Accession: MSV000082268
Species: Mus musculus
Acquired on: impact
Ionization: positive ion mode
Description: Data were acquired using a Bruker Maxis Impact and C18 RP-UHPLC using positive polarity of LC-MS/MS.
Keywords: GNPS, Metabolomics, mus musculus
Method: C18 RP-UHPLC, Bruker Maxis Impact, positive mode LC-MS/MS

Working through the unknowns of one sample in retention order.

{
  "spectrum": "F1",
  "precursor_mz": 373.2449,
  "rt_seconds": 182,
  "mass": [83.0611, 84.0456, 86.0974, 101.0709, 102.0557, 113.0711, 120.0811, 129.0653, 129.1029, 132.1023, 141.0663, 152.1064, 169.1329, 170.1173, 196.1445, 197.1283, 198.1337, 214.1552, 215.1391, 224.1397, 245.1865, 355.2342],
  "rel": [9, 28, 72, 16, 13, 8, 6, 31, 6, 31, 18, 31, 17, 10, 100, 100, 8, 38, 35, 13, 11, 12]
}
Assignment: Tentatively Gln-Leu-Ile, CCC(C)C(NC(=O)C(CC(C)C)NC(=O)C(N)CCC(N)=O)C(=O)O or a related isomer (C17H32N4O5, [M+H]+). Estimated probability 0.52.
Candidates for C17H32N4O5 [M+H]+, with the chance of each: Gln-Ile-Leu, CCC(C)C(NC(=O)C(N)CCC(N)=O)C(=O)NC(CC(C)C)C(=O)O 13%; Gln-Leu-Leu, CC(C)CC(NC(=O)C(CC(C)C)NC(=O)C(N)CCC(N)=O)C(=O)O 12%; Gln-Leu-Ile, CCC(C)C(NC(=O)C(CC(C)C)NC(=O)C(N)CCC(N)=O)C(=O)O 8%; Gln-Ile-Ile, CCC(C)C(NC(=O)C(NC(=O)C(N)CCC(N)=O)C(C)CC)C(=O)O 6%; not listed 61%

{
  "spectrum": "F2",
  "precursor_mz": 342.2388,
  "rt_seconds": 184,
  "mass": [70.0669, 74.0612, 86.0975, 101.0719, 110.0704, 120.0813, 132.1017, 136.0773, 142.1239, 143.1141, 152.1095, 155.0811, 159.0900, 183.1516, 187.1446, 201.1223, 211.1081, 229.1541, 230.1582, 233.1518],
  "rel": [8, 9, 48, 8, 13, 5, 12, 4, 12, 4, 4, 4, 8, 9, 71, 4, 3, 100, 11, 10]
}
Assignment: Ion C17H32N3O4+, likely [M+H]+ of C17H31N3O4; structure open. This scan alone may not settle the call. Estimated probability 0.92.

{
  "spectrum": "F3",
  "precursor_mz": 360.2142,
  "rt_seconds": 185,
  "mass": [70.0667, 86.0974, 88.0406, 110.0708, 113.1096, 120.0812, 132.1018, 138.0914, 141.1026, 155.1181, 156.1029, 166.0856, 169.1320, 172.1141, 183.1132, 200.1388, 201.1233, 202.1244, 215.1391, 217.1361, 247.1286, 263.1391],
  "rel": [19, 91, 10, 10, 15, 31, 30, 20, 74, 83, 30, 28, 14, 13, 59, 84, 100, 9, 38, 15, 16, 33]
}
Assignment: Ion C16H30N3O6+, likely [M+H]+ of C16H29N3O6; structure open. This scan alone may not settle the call. Estimated probability 0.88.
Candidates for C16H29N3O6 [M+H]+, with the chance of each: Asp-Leu-Leu, CC(C)CC(NC(=O)C(CC(C)C)NC(=O)C(N)CC(=O)O)C(=O)O 5%; Asp-Ile-Leu, CCC(C)C(NC(=O)C(N)CC(=O)O)C(=O)NC(CC(C)C)C(=O)O 3%; Asp-Ile-Ile, CCC(C)C(NC(=O)C(NC(=O)C(N)CC(=O)O)C(C)CC)C(=O)O 3%; Asp-Leu-Ile, CCC(C)C(NC(=O)C(CC(C)C)NC(=O)C(N)CC(=O)O)C(=O)O 3%; not listed 86%

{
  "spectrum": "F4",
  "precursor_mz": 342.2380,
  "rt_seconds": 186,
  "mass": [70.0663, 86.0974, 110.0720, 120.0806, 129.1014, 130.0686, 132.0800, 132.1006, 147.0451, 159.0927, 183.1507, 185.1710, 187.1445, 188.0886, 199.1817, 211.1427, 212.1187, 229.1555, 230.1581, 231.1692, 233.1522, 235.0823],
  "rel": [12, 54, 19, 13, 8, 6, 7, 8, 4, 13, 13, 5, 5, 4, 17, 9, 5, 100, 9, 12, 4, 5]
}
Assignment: Ion C17H32N3O4+, likely [M+H]+ of C17H31N3O4; structure open. This scan alone may not settle the call. Estimated probability 0.89.
Candidates for C17H31N3O4 [M+H]+, with the chance of each: diprotin A, CCC(C)C(N)C(=O)N1CCCC1C(=O)NC(C(=O)O)C(C)CC 16%; Leu-Pro-Ile, CCC(C)C(NC(=O)C1CCCN1C(=O)C(N)CC(C)C)C(=O)O 5%; Ile-Pro-Leu, CCC(C)C(N)C(=O)N1CCCC1C(=O)NC(CC(C)C)C(=O)O 4%; Leu-Pro-Leu, CC(C)CC(N)C(=O)N1CCCC1C(=O)NC(CC(C)C)C(=O)O 3%; not listed 72%

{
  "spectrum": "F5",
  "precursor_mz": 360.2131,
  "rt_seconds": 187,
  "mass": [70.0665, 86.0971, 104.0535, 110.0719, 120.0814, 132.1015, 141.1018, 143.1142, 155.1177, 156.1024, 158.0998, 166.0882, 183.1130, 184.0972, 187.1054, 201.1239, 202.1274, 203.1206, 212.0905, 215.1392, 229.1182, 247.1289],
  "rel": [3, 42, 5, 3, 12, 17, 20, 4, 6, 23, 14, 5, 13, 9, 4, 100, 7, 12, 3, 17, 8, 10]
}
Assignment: Tentatively Asp-Leu-Ile, CCC(C)C(NC(=O)C(CC(C)C)NC(=O)C(N)CC(=O)O)C(=O)O or a related isomer (C16H29N3O6, [M+H]+). Likely class: Polypeptides. Estimated probability 0.50.

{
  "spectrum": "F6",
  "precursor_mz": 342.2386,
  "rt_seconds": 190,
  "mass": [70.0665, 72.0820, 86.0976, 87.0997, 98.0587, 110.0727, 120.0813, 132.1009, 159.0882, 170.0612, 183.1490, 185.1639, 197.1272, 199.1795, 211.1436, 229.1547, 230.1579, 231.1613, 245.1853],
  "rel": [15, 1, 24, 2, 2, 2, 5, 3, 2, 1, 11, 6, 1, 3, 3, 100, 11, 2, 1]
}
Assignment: Ion C17H32N3O4+, likely [M+H]+ of C17H31N3O4; structure open. This scan alone may not settle the call. Estimated probability 0.92.
Candidates for C17H31N3O4 [M+H]+, with the chance of each: diprotin A, CCC(C)C(N)C(=O)N1CCCC1C(=O)NC(C(=O)O)C(C)CC 18%; Leu-Pro-Ile, CCC(C)C(NC(=O)C1CCCN1C(=O)C(N)CC(C)C)C(=O)O 6%; Ile-Pro-Leu, CCC(C)C(N)C(=O)N1CCCC1C(=O)NC(CC(C)C)C(=O)O 5%; Leu-Pro-Leu, CC(C)CC(N)C(=O)N1CCCC1C(=O)NC(CC(C)C)C(=O)O 3%; not listed 68%

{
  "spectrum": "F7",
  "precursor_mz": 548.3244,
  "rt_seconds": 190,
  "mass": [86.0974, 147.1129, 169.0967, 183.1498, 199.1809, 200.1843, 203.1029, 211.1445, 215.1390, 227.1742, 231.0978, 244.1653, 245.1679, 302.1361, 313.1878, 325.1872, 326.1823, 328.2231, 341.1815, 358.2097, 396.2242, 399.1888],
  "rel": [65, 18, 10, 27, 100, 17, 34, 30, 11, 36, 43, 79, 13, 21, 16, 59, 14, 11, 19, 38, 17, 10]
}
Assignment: Best ion formula, uncertain: C27H50NO8S+. The call may need more than this one scan. Much of the strong signal is not assigned to this ion.

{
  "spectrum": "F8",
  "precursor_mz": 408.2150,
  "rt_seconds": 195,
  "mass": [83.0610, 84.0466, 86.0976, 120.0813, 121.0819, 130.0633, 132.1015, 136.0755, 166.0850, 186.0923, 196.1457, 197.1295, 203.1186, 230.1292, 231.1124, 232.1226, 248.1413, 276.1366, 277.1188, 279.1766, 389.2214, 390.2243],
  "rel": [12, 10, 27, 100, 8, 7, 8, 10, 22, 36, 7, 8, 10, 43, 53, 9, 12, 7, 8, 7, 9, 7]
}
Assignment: Best ion formula, uncertain: C20H30N3O6+. This scan alone may not settle the call. Estimated probability 0.62.
